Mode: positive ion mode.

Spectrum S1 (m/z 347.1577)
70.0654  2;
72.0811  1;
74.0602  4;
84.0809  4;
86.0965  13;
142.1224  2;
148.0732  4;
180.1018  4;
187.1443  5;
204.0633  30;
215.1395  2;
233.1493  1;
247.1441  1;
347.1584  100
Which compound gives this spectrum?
Formula candidates: C16H24N2NaO5+ 0.09. Small ions: 142.1224 C8H16NO+, 86.0965 C5H12N+, 84.0809 C5H10N+, 74.0602 C3H8NO+, 70.0654 C4H8N+. Eluted at 168 s.

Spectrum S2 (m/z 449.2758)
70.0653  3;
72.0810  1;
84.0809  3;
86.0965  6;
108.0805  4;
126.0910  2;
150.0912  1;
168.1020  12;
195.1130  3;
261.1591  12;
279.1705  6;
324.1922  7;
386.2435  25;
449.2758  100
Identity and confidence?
Best ion formula, uncertain: C23H37N4O5+. This scan alone may not settle the call. Estimated probability 0.75. Eluted at 171 s.
Assigned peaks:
- 449.2758 precursor
- 386.2435 C22H32N3O3+ loss of CH5NO2
- 324.1922 C16H26N3O4+
- 279.1705 C15H23N2O3+
- 261.1591 C15H21N2O2+
- 195.1130 C10H15N2O2+
- 168.1020 C9H14NO2+
- 150.0912 C9H12NO+
- 126.0910 C7H12NO+
- 108.0805 C7H10N+
- 86.0965 C5H12N+
- 84.0809 C5H10N+
- 72.0810 C4H10N+
- 70.0653 C4H8N+

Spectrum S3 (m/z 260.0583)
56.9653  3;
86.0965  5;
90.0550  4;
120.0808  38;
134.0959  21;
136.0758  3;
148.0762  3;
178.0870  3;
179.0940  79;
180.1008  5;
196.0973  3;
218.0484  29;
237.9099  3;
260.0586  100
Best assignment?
Formula candidates: C10H14NO5S+ 0.89. The first would be C10H13NO5S as [M+H]+. If C10H14NO5S+: assigned ions: 218.0484 C8H12NO4S+, 196.0973 C10H14NO3+, 136.0758 C8H10NO+, 134.0959 C9H12N+, 120.0808 C8H10N+, 90.0550 C3H8NO2+. Losses from the precursor: C2H2O to 218.0484. Eluted at 175 s.

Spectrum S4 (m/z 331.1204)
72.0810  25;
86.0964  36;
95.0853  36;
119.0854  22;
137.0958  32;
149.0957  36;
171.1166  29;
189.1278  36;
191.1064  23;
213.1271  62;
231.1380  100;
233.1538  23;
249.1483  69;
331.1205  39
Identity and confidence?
Small ions: 171.1166 C13H15+, 137.0958 C9H13O+, 119.0854 C9H11+, 95.0853 C7H11+, 86.0964 C5H12N+, 72.0810 C4H10N+. Eluted at 171 s.

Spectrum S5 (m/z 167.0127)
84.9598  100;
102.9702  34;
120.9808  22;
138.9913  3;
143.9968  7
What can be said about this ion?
Likely inorganic or metal-containing ion. Estimated probability 0.80. Eluted at 167 s.

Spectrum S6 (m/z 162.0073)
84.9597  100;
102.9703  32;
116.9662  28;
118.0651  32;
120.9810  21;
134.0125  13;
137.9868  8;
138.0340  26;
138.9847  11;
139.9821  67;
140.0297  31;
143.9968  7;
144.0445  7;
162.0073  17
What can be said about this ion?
Likely inorganic or metal-containing ion. Estimated probability 0.80. Eluted at 177 s.

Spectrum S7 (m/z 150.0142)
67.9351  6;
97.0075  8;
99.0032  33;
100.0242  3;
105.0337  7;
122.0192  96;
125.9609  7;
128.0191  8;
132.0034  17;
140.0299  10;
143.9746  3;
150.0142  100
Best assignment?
Losses from the precursor: H2O to 132.0034, CO to 122.0192. Eluted at 174 s.

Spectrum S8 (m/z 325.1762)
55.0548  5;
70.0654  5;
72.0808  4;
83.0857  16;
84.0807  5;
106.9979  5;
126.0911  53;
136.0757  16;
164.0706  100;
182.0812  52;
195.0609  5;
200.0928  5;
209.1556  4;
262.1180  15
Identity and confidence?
Best ion formula, uncertain: C16H25N2O5+. The call may need more than this one scan. Estimated probability 0.67. Eluted at 176 s.
Assigned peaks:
- 182.0812 C9H12NO3+
- 164.0706 C9H10NO2+
- 136.0757 C8H10NO+
- 126.0911 C7H12NO+
- 106.9979 C2H3O5+
- 84.0807 C5H10N+
- 83.0857 C6H11+
- 72.0808 C4H10N+
- 70.0654 C4H8N+
- 55.0548 C4H7+

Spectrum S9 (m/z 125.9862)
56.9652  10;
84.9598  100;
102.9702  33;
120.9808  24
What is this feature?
Likely calcium adduct ion: CaC3H4NO2+. Estimated probability 0.65. Eluted at 168 s.

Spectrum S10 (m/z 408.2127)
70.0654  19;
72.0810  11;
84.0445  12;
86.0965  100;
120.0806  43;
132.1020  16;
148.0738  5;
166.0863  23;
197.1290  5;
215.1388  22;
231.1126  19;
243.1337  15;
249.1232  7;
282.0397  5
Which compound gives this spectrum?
Tentatively Glu-Ile-Phe, CCC(C)C(NC(=O)C(N)CCC(=O)O)C(=O)NC(Cc1ccccc1)C(=O)O or a related isomer (C20H29N3O6, [M+H]+). Estimated probability 0.52. Eluted at 175 s.
Chance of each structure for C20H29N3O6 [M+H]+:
- 10% Glu-Phe-Ile, CCC(C)C(NC(=O)C(Cc1ccccc1)NC(=O)C(N)CCC(=O)O)C(=O)O
- 7% Glu-Ile-Phe, CCC(C)C(NC(=O)C(N)CCC(=O)O)C(=O)NC(Cc1ccccc1)C(=O)O
- 83% not listed
Assigned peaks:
- 249.1232 C13H17N2O3+
- 243.1337 C11H19N2O4+
- 231.1126 C13H15N2O2+
- 215.1388 C10H19N2O3+
- 197.1290 C10H17N2O2+
- 166.0863 C9H12NO2+
- 132.1020 C6H14NO2+
- 120.0806 C8H10N+
- 86.0965 C5H12N+
- 84.0445 C4H6NO+
- 72.0810 C4H10N+
- 70.0654 C4H8N+

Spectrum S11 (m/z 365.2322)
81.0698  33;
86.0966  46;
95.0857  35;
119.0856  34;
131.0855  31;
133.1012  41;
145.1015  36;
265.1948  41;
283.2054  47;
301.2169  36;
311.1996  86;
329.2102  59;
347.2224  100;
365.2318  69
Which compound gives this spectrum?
Losses from the precursor: H2O to 347.2224, 2 H2O to 329.2102, CH2O2 + H2O to 301.2169. Small ions: 145.1015 C11H13+, 133.1012 C10H13+, 131.0855 C10H11+, 119.0856 C9H11+, 95.0857 C7H11+, 86.0966 C5H12N+, 81.0698 C6H9+. Eluted at 169 s.

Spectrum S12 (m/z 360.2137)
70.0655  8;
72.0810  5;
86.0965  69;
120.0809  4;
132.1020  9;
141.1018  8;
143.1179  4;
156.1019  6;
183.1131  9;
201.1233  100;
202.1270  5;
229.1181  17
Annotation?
Tentatively Asp-Leu-Ile, CCC(C)C(NC(=O)C(CC(C)C)NC(=O)C(N)CC(=O)O)C(=O)O or a related isomer (C16H29N3O6, [M+H]+). Likely class: Polypeptides. Estimated probability 0.51. Eluted at 166 s.
Chance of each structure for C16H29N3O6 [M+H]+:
- 11% Asp-Ile-Ile, CCC(C)C(NC(=O)C(NC(=O)C(N)CC(=O)O)C(C)CC)C(=O)O
- 8% Asp-Leu-Ile, CCC(C)C(NC(=O)C(CC(C)C)NC(=O)C(N)CC(=O)O)C(=O)O
- 7% Asp-Leu-Leu, CC(C)CC(NC(=O)C(CC(C)C)NC(=O)C(N)CC(=O)O)C(=O)O
- 7% Asp-Ile-Leu, CCC(C)C(NC(=O)C(N)CC(=O)O)C(=O)NC(CC(C)C)C(=O)O
- 67% not listed
Assigned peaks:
- 229.1181 C10H17N2O4+
- 201.1233 C9H17N2O3+
- 183.1131 C9H15N2O2+
- 156.1019 C8H14NO2+
- 143.1179 C7H15N2O+
- 141.1018 C7H13N2O+
- 132.1020 C6H14NO2+
- 120.0809 C8H10N+
- 86.0965 C5H12N+
- 72.0810 C4H10N+
- 70.0655 C4H8N+

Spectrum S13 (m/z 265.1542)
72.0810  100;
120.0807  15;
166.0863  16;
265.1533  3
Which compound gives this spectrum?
[M+H]+ of C14H20N2O3; probably Valylphenylalanine, CC(C)C(N)C(=O)NC(Cc1ccccc1)C(=O)O or a near isomer. Likely class: Carboxylic acids and derivatives. Estimated probability 0.86. Eluted at 166 s.
Chance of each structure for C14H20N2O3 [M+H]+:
- 38% Valylphenylalanine, CC(C)C(N)C(=O)NC(Cc1ccccc1)C(=O)O
- 62% not listed
Assigned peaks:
- 265.1533 precursor
- 166.0863 C9H12NO2+ loss of C5H9NO
- 120.0807 C8H10N+
- 72.0810 C4H10N+

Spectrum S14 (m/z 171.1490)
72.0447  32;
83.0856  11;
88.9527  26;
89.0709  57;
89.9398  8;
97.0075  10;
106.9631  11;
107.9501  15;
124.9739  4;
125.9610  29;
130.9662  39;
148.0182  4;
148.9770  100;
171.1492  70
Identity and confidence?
Best ion formula, uncertain: C9H19N2O+. Some main peaks are unassigned, so the spectrum may be mixed. Eluted at 168 s.

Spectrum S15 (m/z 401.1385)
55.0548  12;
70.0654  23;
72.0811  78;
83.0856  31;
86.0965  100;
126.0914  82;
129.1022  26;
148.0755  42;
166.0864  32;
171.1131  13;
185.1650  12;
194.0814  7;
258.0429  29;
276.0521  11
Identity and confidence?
Formula candidates: C17H23ClFN4O4+ 0.72; C18H21N6O3S+ 0.12. The first would be C17H22ClFN4O4 as [M+H]+. If C17H23ClFN4O4+: fragments: 258.0429 C10H10ClFN3O2+, 185.1650 C10H21N2O+, 171.1131 C8H15N2O2+, 148.0755 C9H10NO+, 129.1022 C6H13N2O+, 126.0914 C7H12NO+, 86.0965 C5H12N+, 83.0856 C6H11+, 72.0811 C4H10N+, 70.0654 C4H8N+, 55.0548 C4H7+. Eluted at 176 s.

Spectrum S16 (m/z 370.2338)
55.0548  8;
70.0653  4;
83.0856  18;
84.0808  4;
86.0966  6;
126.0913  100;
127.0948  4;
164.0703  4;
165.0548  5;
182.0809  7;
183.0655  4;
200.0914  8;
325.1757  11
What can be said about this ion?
Best ion formula, uncertain: C18H32N3O5+. Another ion of the same compound would help confirm this. Estimated probability 0.52. Eluted at 172 s.
Assigned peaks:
- 325.1757 C16H25N2O5+ loss of C2H7N
- 200.0914 C9H14NO4+
- 183.0655 C9H11O4+
- 182.0809 C9H12NO3+
- 165.0548 C9H9O3+
- 164.0703 C9H10NO2+
- 126.0913 C7H12NO+
- 86.0966 C5H12N+
- 84.0808 C5H10N+
- 83.0856 C6H11+
- 70.0653 C4H8N+
- 55.0548 C4H7+

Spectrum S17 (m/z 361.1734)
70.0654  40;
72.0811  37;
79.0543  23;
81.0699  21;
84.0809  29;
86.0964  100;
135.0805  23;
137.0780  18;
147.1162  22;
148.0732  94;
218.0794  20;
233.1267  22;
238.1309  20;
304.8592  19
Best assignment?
Small ions: 147.1162 C11H15+, 135.0805 C9H11O+, 86.0964 C5H12N+, 84.0809 C5H10N+, 81.0699 C6H9+, 79.0543 C6H7+, 72.0811 C4H10N+, 70.0654 C4H8N+. Eluted at 177 s.

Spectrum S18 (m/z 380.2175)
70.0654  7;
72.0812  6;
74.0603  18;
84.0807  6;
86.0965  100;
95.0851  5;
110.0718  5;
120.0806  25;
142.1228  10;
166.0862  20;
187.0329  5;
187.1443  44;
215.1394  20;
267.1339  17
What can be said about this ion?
Tentatively Ile-Thr-Phe, CCC(C)C(N)C(=O)NC(C(=O)NC(Cc1ccccc1)C(=O)O)C(C)O or a related isomer (C19H29N3O5, [M+H]+). Likely class: Polypeptides. Estimated probability 0.57. Eluted at 172 s.
Chance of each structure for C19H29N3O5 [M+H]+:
- 57% Ile-Thr-Phe, CCC(C)C(N)C(=O)NC(C(=O)NC(Cc1ccccc1)C(=O)O)C(C)O
- 8% Leu-Thr-Phe, CC(C)CC(N)C(=O)NC(C(=O)NC(Cc1ccccc1)C(=O)O)C(C)O
- 35% not listed
Assigned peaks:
- 267.1339 C13H19N2O4+
- 215.1394 C10H19N2O3+
- 187.1443 C9H19N2O2+
- 166.0862 C9H12NO2+
- 142.1228 C8H16NO+
- 120.0806 C8H10N+
- 110.0718 C5H8N3+
- 95.0851 C7H11+
- 86.0965 C5H12N+
- 84.0807 C5H10N+
- 74.0603 C3H8NO+
- 72.0812 C4H10N+
- 70.0654 C4H8N+

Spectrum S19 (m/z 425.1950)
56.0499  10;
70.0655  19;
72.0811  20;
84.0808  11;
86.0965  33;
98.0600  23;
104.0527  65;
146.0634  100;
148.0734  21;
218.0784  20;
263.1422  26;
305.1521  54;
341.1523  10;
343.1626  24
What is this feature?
Losses from the precursor: C6H10O5 to 263.1422. Small ions: 98.0600 C5H8NO+, 86.0965 C5H12N+, 84.0808 C5H10N+, 72.0811 C4H10N+, 70.0655 C4H8N+, 56.0499 C3H6N+. Eluted at 167 s.

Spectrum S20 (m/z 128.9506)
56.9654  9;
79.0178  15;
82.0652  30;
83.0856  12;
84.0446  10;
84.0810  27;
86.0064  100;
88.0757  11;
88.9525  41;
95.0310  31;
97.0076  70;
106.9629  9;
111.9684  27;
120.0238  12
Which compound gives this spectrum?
No confident match or formula. Eluted at 179 s.

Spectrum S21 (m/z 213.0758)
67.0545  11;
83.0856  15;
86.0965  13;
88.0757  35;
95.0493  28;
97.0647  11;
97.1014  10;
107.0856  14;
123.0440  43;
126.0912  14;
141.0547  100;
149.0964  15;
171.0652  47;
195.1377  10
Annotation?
Losses from the precursor: C2H2O to 171.0652. Small ions: 171.0652 C8H11O4+, 141.0547 C7H9O3+, 123.0440 C7H7O2+, 107.0856 C8H11+, 97.0647 C6H9O+, 95.0493 C6H7O+, 83.0856 C6H11+, 67.0545 C5H7+. Eluted at 166 s.

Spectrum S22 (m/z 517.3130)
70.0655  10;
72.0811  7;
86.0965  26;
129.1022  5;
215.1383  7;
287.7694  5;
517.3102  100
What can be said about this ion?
Best ion formula, uncertain: C24H42N6NaO5+. Another ion of the same compound would help confirm this. Estimated probability 0.65. Eluted at 175 s.
Assigned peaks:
- 517.3102 precursor
- 215.1383 C10H19N2O3+
- 129.1022 C6H13N2O+
- 86.0965 C5H12N+
- 72.0811 C4H10N+
- 70.0655 C4H8N+

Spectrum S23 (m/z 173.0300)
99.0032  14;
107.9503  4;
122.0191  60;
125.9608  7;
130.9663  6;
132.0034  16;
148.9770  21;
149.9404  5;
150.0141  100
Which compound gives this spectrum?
Likely inorganic or metal-containing ion. This scan alone may not settle the call. Estimated probability 0.78. Eluted at 179 s.

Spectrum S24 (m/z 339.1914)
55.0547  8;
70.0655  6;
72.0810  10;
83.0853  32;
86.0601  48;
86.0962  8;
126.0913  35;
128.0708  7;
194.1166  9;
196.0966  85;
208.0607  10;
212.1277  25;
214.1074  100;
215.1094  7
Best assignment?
Formula candidates: C17H27N2O5+ 0.62. The first would be C17H26N2O5 as [M+H]+. If C17H27N2O5+: assigned ions: 214.1074 C10H16NO4+, 212.1277 C11H18NO3+, 208.0607 C10H10NO4+, 196.0966 C10H14NO3+, 194.1166 C11H16NO2+, 128.0708 C6H10NO2+, 126.0913 C7H12NO+, 86.0962 C5H12N+, 86.0601 C4H8NO+, 83.0853 C6H11+, 72.0810 C4H10N+, 70.0655 C4H8N+, 55.0547 C4H7+. Eluted at 178 s.

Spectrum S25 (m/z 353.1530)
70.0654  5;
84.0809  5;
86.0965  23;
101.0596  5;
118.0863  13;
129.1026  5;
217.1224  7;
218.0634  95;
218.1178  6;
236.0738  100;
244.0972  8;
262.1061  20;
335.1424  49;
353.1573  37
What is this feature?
Formula candidates: C17H25N2O4S+ 0.36. Losses from the precursor: H2O to 335.1424. Small ions: 118.0863 C5H12NO2+, 101.0596 C5H9O2+, 86.0965 C5H12N+, 70.0654 C4H8N+. Eluted at 165 s.

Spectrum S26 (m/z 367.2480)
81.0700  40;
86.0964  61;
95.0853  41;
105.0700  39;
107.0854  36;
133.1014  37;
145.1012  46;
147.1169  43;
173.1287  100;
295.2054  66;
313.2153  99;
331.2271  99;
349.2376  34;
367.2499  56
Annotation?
Losses from the precursor: H2O to 349.2376, 2 H2O to 331.2271. Small ions: 173.1287 C8H17N2O2+, 147.1169 C11H15+, 145.1012 C11H13+, 133.1014 C10H13+, 107.0854 C8H11+, 105.0700 C8H9+, 95.0853 C7H11+, 86.0964 C5H12N+, 81.0700 C6H9+. Eluted at 171 s.

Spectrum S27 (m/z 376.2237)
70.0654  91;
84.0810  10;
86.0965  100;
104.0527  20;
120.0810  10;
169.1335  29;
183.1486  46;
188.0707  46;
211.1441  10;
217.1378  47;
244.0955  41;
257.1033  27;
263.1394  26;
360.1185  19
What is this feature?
Likely formula C20H29N3O4 ([M+H]+, ion C20H30N3O4+). Estimated probability 0.73. Eluted at 179 s.
Assigned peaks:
- 263.1394 C14H19N2O3+
- 211.1441 C11H19N2O2+
- 188.0707 C11H10NO2+
- 183.1486 C10H19N2O+
- 169.1335 C9H17N2O+
- 120.0810 C8H10N+
- 86.0965 C5H12N+
- 84.0810 C5H10N+
- 70.0654 C4H8N+

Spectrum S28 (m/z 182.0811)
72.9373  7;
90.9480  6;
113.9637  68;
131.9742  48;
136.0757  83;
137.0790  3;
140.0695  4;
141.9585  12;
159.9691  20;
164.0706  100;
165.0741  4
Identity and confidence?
Best ion formula, uncertain: C9H12NO3+. Estimated probability 0.68. Eluted at 168 s.
Chance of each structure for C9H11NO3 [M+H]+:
- 12% Tyrosine, NC(Cc1ccc(O)cc1)C(=O)O
- 88% not listed
Assigned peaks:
- 164.0706 C9H10NO2+ loss of H2O
- 136.0757 C8H10NO+ loss of CH2O2

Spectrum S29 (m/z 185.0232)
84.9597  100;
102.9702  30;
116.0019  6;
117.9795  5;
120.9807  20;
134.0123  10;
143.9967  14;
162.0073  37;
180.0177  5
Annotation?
Likely calcium adduct ion: CaC5H9N2O3+. Estimated probability 0.93. Eluted at 178 s.

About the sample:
Sample origin: Rattus norvegicus
Mass spectrometer: maXis
Preparation in this study: Fecal pellets (50 mg) extracted in 50% MeOH with bead homogenization, lyophilized and resuspended. Kinetex C18 UHPLC with a water/acetonitrile formic acid gradient, positive ESI, data-dependent MS/MS.
Material: feces
Method: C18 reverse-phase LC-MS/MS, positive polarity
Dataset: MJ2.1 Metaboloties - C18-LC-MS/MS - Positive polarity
Tags: MJ2.1 metabolites
